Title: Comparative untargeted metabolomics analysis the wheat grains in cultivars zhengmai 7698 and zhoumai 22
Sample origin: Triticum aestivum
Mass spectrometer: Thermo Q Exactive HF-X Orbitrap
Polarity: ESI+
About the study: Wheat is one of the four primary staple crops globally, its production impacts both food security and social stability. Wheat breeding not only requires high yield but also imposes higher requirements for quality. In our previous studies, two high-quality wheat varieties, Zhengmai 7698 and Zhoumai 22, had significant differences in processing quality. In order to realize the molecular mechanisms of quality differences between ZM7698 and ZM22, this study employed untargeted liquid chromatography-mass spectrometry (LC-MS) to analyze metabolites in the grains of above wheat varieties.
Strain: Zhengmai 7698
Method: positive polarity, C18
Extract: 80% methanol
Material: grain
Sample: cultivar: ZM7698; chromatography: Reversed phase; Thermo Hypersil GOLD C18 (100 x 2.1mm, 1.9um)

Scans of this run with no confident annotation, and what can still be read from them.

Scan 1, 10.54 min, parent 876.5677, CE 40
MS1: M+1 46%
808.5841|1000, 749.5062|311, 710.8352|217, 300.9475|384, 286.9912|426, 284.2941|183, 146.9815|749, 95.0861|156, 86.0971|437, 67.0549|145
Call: By mass alone: 95.0861 C7H11+, 86.0971 C5H12N+, 67.0549 C5H7+. Possible markers: 86.0971 (leucine or isoleucine immonium).

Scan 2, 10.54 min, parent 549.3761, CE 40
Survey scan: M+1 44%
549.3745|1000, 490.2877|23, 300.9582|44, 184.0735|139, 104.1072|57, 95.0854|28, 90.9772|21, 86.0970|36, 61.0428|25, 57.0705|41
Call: By mass alone: 104.1072 C5H14NO+, 95.0854 C7H11+, 86.0970 C5H12N+, 57.0705 C4H9+. Possible markers: 104.1072 (choline).

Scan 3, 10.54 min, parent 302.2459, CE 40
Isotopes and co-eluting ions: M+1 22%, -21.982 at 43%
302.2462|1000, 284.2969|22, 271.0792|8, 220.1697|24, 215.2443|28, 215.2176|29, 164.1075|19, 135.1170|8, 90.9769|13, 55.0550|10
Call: Ion formula C18H33NNaO+; adduct and structure open. This ion alone may not settle the call.
